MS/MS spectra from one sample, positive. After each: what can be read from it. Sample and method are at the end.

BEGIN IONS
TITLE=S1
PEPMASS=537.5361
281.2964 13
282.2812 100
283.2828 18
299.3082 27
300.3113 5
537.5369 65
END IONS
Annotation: [M+H]+ of C34H68N2O2; a weak lead is N-[2-(hexadecanoylamino)ethyl]hexadecanamide, CCCCCCCCCCCCCCCC(=O)NCCNC(=O)CCCCCCCCCCCCCCC or something close to it. Retention time: 11.7 min.
Peak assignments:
- 537.5369: C34H69N2O2+ (precursor)
- 299.3082: C18H39N2O+
- 282.2812: C18H36NO+
- 281.2964: C18H37N2+
Possible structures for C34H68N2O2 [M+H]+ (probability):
- 0.39 N-[2-(hexadecanoylamino)ethyl]hexadecanamide, CCCCCCCCCCCCCCCC(=O)NCCNC(=O)CCCCCCCCCCCCCCC
- 0.61 other

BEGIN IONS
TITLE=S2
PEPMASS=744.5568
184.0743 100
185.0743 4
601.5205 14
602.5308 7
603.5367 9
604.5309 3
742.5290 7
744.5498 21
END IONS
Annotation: The ion is C41H79NO8P+. A better scan would help confirm this. Retention time: 11.8 min.
Peak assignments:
- 744.5498: C41H79NO8P+ (precursor)
- 603.5367: C39H71O4+
- 602.5308: C35H73NO4P+
- 601.5205: C39H69O4+
- 184.0743: C5H15NO4P+

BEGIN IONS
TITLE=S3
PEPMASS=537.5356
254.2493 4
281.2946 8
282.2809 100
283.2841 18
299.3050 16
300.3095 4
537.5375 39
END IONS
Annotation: [M+H]+ of C34H68N2O2; a weak lead is N-[2-(hexadecanoylamino)ethyl]hexadecanamide, CCCCCCCCCCCCCCCC(=O)NCCNC(=O)CCCCCCCCCCCCCCC or something close to it. Retention time: 11.8 min.
Peak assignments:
- 537.5375: C34H69N2O2+ (precursor)
- 299.3050: C18H39N2O+
- 282.2809: C18H36NO+
- 281.2946: C18H37N2+
- 254.2493: C16H32NO+
Possible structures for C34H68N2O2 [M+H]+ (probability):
- 0.39 N-[2-(hexadecanoylamino)ethyl]hexadecanamide, CCCCCCCCCCCCCCCC(=O)NCCNC(=O)CCCCCCCCCCCCCCC
- 0.61 other

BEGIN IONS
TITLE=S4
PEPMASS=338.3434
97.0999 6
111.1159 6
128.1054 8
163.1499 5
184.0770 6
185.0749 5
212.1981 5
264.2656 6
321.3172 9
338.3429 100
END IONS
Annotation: Precursor loses NH3 to 321.3172. Fragments with one fitting formula: 111.1159 C8H15+. No confident formula. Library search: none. Retention time: 11.8 min.

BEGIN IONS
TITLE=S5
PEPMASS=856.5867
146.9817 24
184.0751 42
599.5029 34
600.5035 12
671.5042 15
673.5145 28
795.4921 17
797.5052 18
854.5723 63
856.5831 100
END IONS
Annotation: Ion formula probably C48H84NNaO8P+. A better scan would help confirm this. Retention time: 11.9 min.
Peak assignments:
- 856.5831: C48H84NNaO8P+ (precursor)
- 797.5052: C45H75NaO8P+ loss of C3H9N
- 184.0751: C12H10NO+
- 146.9817: C2H5NaO4P+

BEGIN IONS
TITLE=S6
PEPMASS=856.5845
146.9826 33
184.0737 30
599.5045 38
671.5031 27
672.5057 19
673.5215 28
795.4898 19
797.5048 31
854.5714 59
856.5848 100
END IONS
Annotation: Ion formula probably C48H84NNaO8P+. A better scan would help confirm this. Retention time: 11.9 min.
Peak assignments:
- 856.5848: C48H84NNaO8P+ (precursor)
- 797.5048: C45H75NaO8P+ loss of C3H9N
- 146.9826: C2H5NaO4P+

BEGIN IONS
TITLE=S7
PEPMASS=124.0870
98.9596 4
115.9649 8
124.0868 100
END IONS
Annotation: The ion is C6H10N3+. A better scan would help confirm this. Retention time: 12.1 min.

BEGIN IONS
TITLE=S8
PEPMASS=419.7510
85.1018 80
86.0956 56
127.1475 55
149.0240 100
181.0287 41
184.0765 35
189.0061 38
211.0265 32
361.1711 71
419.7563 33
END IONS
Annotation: Fragments with one fitting formula: 127.1475 C9H19+, 86.0956 C5H12N+, 85.1018 C6H13+. No confident formula. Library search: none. Retention time: 12.3 min.

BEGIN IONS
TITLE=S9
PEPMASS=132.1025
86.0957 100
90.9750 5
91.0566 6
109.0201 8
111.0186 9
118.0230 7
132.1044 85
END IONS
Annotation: Fragments with one fitting formula: 86.0957 C5H12N+. Candidate ion formulas, none certain: C6H14NO2+, score 0.50. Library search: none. Retention time: 12.6 min.

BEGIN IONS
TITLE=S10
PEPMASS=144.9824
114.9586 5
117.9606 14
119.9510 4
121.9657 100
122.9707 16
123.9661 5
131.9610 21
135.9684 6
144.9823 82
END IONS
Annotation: Likely inorganic or metal-containing ion. Retention time: 12.6 min.

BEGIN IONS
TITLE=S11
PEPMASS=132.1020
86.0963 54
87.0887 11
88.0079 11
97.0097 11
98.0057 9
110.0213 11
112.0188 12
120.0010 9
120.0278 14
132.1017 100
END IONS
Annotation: C6H14NO2+; most likely C6H13NO2 as [M+H]+. No structure assigned. Retention time: 12.6 min.

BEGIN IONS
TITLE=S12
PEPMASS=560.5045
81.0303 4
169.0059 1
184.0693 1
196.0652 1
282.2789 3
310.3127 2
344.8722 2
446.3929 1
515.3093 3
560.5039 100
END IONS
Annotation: The ion is C34H67NNaO3+. Another ion of the same compound would help confirm this. Retention time: 12.6 min.

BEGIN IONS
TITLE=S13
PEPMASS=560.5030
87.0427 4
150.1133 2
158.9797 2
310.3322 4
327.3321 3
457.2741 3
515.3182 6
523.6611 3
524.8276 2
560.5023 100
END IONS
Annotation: Ion formula probably C36H66NO3+. A better scan would help confirm this. Retention time: 12.7 min.

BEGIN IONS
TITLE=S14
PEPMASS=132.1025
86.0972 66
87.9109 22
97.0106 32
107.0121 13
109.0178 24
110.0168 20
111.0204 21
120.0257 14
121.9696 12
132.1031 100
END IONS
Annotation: [M+H]+ of C6H13NO2; a weak lead is Leucine, CC(C)CC(N)C(=O)O or something close to it. Much of the strong signal is not assigned to this ion. Retention time: 12.9 min.

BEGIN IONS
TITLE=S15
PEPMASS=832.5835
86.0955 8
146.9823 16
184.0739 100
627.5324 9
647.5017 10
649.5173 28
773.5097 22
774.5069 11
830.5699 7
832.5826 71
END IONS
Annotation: Ion formula probably C46H84NNaO8P+. Class: Glycerophospholipids. Retention time: 12.9 min.
Peak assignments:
- 832.5826: C46H84NNaO8P+ (precursor)
- 774.5069: C42H74NNaO8P+ loss of C4H10
- 773.5097: C43H75NaO8P+ loss of C3H9N
- 146.9823: C2H5NaO4P+
- 86.0955: C5H12N+

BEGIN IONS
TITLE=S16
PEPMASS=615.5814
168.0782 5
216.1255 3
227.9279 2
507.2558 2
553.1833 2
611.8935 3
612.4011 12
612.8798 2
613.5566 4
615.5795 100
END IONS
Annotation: Ion formula probably C38H76N2NaO2+. Another ion of the same compound would help confirm this. Retention time: 13.0 min.

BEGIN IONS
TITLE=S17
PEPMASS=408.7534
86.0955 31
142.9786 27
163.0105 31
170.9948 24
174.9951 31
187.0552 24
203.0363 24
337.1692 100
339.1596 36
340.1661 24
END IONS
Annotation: Fragments with one fitting formula: 86.0955 C5H12N+. No confident formula. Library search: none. Retention time: 13.0 min.

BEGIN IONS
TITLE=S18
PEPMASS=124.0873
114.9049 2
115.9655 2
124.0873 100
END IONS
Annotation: Ion formula probably C6H10N3+. A better scan would help confirm this. Retention time: 13.0 min.

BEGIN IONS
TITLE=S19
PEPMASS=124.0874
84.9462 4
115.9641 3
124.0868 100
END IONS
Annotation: Ion formula probably C6H10N3+. A better scan would help confirm this. Retention time: 13.1 min.

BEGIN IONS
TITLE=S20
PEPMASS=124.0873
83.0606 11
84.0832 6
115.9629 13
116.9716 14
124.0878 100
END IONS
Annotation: Ion formula probably C6H10N3+. Retention time: 13.1 min.

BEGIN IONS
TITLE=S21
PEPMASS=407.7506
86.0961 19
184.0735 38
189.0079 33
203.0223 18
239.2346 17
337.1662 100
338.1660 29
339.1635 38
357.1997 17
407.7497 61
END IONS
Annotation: Fragments with one fitting formula: 86.0961 C5H12N+. No confident formula. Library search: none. Retention time: 13.2 min.

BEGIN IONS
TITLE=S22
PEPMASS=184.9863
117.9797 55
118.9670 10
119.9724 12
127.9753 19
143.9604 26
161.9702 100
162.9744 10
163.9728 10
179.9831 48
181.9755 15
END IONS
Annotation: Likely inorganic or metal-containing ion. Retention time: 13.2 min.

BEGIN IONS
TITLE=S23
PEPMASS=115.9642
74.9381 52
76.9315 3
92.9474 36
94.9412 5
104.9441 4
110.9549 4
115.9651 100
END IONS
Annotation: Likely inorganic or metal-containing ion. Retention time: 13.2 min.

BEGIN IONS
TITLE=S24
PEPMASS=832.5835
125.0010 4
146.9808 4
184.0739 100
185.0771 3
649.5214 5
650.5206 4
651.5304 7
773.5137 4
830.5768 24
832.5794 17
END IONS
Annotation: C48H83NO8P+; most likely C48H82NO8P as [M+H]+. No structure assigned. A better scan would help confirm this. Retention time: 13.2 min.
Peak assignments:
- 773.5137: C45H74O8P+ loss of C3H9N
- 184.0739: C5H15NO4P+

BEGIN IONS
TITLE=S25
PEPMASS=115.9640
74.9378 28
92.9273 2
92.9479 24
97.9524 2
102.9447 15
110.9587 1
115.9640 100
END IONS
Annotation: Likely inorganic or metal-containing ion. Retention time: 13.2 min.

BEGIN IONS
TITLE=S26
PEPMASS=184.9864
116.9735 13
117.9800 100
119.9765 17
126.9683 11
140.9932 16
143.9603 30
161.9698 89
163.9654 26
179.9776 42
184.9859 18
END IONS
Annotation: Likely inorganic or metal-containing ion. Retention time: 13.2 min.

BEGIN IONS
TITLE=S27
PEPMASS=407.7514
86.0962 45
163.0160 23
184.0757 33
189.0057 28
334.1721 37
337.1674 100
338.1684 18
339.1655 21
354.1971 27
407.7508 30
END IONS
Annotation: Fragments with one fitting formula: 86.0962 C5H12N+. No confident formula. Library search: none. Retention time: 13.3 min.

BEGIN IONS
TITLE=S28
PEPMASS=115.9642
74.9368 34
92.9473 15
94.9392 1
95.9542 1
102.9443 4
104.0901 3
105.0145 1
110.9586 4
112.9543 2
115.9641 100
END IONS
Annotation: Likely inorganic or metal-containing ion. Retention time: 13.3 min.

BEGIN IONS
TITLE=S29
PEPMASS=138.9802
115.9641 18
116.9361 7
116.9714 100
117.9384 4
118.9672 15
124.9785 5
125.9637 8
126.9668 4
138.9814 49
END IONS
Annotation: Likely inorganic or metal-containing ion. Retention time: 13.3 min.

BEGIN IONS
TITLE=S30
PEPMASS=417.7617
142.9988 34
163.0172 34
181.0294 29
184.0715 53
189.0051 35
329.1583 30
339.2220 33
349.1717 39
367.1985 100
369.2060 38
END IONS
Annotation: Fragments with one fitting formula: 142.9988 C5H3O5+. No confident formula. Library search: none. Retention time: 13.3 min.

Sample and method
Organism: Mus musculus
MS platform: Bruker impact HD (Q-TOF)
Preparation in this study: Tissue and biofluid extracts analysed by LC-MS/MS on a Bruker impact HD Q-TOF.
Study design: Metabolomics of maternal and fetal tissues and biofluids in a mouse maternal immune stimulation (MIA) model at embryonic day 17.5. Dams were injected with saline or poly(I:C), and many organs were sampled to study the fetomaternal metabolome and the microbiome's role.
Sample metadata: time: embryonic day 17.5; material: fetal liver; treatment: saline (vehicle control)
Project: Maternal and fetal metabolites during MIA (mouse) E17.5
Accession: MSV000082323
